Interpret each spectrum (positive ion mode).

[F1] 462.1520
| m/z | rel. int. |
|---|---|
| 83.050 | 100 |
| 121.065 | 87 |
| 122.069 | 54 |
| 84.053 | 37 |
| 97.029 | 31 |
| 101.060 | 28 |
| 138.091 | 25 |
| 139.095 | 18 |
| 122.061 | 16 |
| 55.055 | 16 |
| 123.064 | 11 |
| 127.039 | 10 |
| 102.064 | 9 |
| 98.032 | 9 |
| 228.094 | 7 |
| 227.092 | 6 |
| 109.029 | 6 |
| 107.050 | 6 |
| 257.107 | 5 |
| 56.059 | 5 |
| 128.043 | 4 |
Fragments with one fitting formula: 138.091 C8H12NO+, 127.039 C6H7O3+, 122.061 C7H8NO+, 121.065 C8H9O+, 109.029 C6H5O2+, 107.050 C7H7O+, 101.060 C5H9O2+, 97.029 C5H5O2+, 83.050 C5H7O+. It comes off at 7.7 min.

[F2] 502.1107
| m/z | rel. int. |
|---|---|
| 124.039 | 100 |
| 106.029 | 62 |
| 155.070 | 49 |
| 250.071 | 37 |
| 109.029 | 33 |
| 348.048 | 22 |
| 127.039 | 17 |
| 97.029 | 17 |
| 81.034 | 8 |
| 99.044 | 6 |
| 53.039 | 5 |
Fragments with one fitting formula: 155.070 C8H11O3+, 127.039 C6H7O3+, 124.039 C6H6NO2+, 109.029 C6H5O2+, 99.044 C5H7O2+, 97.029 C5H5O2+, 81.034 C5H5O+. Candidate ion formulas, none certain: C20H25NO12P+, score 0.31; C25H21NNaO9+, score 0.09. It comes off at 7.7 min.

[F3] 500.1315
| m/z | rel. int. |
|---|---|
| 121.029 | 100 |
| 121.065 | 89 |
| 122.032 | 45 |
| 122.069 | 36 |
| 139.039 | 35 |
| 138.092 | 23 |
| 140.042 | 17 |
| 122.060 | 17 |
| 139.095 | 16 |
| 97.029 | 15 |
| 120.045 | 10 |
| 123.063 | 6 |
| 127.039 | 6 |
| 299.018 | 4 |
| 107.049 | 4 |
Fragments with one fitting formula: 138.092 C8H12NO+, 127.039 C6H7O3+, 122.060 C7H8NO+, 121.065 C8H9O+, 97.029 C5H5O2+. It comes off at 7.1 min.

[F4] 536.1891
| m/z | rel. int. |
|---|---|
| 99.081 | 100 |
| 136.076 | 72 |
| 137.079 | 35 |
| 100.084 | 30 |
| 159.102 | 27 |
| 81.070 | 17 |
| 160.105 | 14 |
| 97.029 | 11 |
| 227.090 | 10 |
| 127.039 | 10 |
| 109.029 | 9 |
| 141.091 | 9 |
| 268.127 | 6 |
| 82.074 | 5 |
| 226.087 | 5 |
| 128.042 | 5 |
Fragments with one fitting formula: 159.102 C8H15O3+, 136.076 C8H10NO+, 127.039 C6H7O3+, 109.029 C6H5O2+, 99.081 C6H11O+, 97.029 C5H5O2+, 81.070 C6H9+. Possible markers: 136.076 (tyrosine immonium). It comes off at 7.5 min.

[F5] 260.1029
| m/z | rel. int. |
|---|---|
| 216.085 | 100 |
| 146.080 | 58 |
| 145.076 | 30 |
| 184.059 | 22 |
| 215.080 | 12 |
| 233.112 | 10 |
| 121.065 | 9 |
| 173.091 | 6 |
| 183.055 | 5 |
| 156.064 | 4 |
Fragments with one fitting formula: 145.076 C9H9N2+, 121.065 C8H9O+. It comes off at 6.9 min.

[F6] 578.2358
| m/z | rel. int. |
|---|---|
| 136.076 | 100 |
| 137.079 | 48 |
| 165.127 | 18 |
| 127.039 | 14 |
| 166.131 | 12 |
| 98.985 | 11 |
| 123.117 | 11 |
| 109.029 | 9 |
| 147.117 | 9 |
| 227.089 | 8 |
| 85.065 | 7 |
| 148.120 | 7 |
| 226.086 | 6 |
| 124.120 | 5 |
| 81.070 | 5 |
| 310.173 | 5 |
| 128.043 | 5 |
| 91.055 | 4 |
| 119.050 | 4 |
Fragments with one fitting formula: 136.076 C8H10NO+, 127.039 C6H7O3+, 123.117 C9H15+, 109.029 C6H5O2+, 85.065 C5H9O+, 81.070 C6H9+. Possible markers: 136.076 (tyrosine immonium). It comes off at 7.6 min.

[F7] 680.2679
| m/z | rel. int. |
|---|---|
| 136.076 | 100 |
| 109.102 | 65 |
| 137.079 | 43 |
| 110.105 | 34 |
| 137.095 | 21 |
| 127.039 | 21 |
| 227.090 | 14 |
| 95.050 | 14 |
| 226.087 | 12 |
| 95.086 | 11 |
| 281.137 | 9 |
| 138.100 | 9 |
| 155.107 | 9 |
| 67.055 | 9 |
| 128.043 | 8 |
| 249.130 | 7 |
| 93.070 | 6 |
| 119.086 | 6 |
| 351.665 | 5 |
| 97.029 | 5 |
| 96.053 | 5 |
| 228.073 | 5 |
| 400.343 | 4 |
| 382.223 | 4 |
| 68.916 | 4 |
Fragments with one fitting formula: 136.076 C8H10NO+, 127.039 C6H7O3+, 119.086 C9H11+, 109.102 C8H13+, 95.086 C7H11+, 95.050 C6H7O+, 93.070 C7H9+, 67.055 C5H7+. Possible markers: 136.076 (tyrosine immonium). It comes off at 7.1 min.

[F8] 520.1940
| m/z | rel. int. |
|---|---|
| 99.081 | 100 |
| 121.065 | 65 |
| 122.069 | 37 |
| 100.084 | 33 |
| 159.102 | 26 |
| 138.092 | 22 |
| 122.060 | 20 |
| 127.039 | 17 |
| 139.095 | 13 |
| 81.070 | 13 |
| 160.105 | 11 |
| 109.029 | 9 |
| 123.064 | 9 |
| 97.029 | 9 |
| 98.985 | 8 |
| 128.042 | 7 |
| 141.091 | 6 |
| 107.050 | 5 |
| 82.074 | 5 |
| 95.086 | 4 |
Fragments with one fitting formula: 159.102 C8H15O3+, 141.091 C8H13O2+, 138.092 C8H12NO+, 127.039 C6H7O3+, 122.060 C7H8NO+, 121.065 C8H9O+, 109.029 C6H5O2+, 99.081 C6H11O+, 97.029 C5H5O2+, 81.070 C6H9+. It comes off at 7.3 min.

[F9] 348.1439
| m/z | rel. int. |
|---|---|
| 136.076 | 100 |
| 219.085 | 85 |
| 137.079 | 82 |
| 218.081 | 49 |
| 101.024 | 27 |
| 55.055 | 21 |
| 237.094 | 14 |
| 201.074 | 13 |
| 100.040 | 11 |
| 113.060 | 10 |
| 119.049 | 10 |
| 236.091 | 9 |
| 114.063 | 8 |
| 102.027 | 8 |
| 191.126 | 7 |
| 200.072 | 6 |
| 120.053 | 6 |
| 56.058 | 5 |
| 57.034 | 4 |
Tentative composition C18H22NO6+. It comes off at 7.3 min.
Fragment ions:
  55.055 C4H7+
  57.034 C3H5O+
  100.040 C4H6NO2+
  101.024 C4H5O3+
  113.060 C6H9O2+
  119.049 C8H7O+
  136.076 C8H10NO+
  200.072 C12H10NO2+
  218.081 C12H12NO3+

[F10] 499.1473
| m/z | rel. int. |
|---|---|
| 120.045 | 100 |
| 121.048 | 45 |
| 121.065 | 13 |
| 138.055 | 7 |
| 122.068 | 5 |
[M+H]+ of C21H27N2O10P; a weak lead is NCCc1ccc(OC2OC(CO)C(O)C(OP(=O)(O)O)C2OC(=O)c2ccccc2N)cc1 or something close to it. Likely class: Benzene and substituted derivatives. It comes off at 7.7 min.
Fragment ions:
  120.045 C7H6NO+
  121.065 C8H9O+
  138.055 C7H8NO2+
Ranked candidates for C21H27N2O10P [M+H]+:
  0.41 NCCc1ccc(OC2OC(CO)C(O)C(OP(=O)(O)O)C2OC(=O)c2ccccc2N)cc1
  0.15 NCCc1ccc(OC2OC(COC(=O)c3ccccc3N)C(O)C(OP(=O)(O)O)C2O)cc1
  0.44 not listed

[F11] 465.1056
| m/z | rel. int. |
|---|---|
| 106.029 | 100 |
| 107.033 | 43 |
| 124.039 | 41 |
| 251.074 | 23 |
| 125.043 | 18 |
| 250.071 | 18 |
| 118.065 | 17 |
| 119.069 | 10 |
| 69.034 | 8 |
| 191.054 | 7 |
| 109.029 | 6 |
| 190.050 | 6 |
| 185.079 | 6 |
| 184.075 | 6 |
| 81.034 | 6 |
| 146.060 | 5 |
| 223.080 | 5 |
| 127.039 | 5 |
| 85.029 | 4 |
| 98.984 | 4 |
Fragments with one fitting formula: 124.039 C6H6NO2+, 118.065 C8H8N+, 109.029 C6H5O2+, 81.034 C5H5O+, 69.034 C4H5O+. It comes off at 7.6 min.

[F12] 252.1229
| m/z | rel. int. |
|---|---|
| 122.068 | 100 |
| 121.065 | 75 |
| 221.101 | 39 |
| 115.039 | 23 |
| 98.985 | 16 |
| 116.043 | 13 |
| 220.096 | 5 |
The ion is C13H18NO4+. Much of the strong signal is not assigned to this ion. It comes off at 6.9 min.

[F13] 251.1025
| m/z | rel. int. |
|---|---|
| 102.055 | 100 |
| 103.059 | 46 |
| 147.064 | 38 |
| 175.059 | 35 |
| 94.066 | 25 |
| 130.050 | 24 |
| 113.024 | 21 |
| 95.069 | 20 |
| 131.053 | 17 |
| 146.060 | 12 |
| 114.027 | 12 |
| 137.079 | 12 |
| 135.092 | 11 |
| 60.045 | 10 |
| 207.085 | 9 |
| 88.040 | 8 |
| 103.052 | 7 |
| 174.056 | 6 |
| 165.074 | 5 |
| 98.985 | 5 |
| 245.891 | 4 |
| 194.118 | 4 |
Tentative composition C12H15N2O4+. It comes off at 7.8 min.
Fragment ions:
  60.045 C2H6NO+
  88.040 C3H6NO2+
  94.066 C6H8N+
  102.055 C4H8NO2+
  113.024 C5H5O3+
  130.050 C5H8NO3+
  135.092 C8H11N2+
  146.060 C9H8NO+
  174.056 C10H8NO2+ loss of C2H7NO2

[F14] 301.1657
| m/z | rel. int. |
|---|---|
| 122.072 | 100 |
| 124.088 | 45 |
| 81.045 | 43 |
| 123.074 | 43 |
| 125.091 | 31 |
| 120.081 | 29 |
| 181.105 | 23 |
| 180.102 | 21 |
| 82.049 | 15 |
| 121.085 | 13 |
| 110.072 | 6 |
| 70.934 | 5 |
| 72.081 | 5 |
C16H21N4O2+; most likely C16H21N4O2 as [M]+. No structure assigned. It comes off at 7.6 min.
Fragment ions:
  72.081 C4H10N+
  81.045 C4H5N2+
  110.072 C5H8N3+
  120.081 C8H10N+
  122.072 C6H8N3+
  124.088 C6H10N3+
  180.102 C10H14NO2+
Ranked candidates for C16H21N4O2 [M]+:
  0.16 CC(=O)OCCc1ccc[n+](Cc2cnc(C)nc2N)c1C (in silico)
  0.84 not listed

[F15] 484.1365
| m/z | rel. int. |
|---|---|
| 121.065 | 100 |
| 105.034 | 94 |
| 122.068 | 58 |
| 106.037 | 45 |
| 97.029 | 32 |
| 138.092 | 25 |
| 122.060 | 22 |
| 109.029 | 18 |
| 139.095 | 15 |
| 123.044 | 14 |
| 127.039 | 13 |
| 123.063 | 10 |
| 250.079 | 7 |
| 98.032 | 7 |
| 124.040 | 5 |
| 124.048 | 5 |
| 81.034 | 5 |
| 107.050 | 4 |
Fragments with one fitting formula: 138.092 C8H12NO+, 127.039 C6H7O3+, 124.040 C6H6NO2+, 123.044 C7H7O2+, 122.060 C7H8NO+, 121.065 C8H9O+, 109.029 C6H5O2+, 97.029 C5H5O2+. It comes off at 7.0 min.

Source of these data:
Organism or sample type: Caenorhabditis elegans
Mass spectrometer: Q Exactive HF
Study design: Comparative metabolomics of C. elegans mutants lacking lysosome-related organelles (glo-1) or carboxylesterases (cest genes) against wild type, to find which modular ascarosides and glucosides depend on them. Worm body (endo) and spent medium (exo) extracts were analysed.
Sample metadata: method: MS2 acquisition: inc2; material: worm body (endo-metabolome); genotype: wild type (N2)
Dataset: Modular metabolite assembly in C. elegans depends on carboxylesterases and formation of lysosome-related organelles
Tags: metabolomics, C. elegans, carboxylesterase, biosynthesis, Lysosome related organelles, Gut granules
Repository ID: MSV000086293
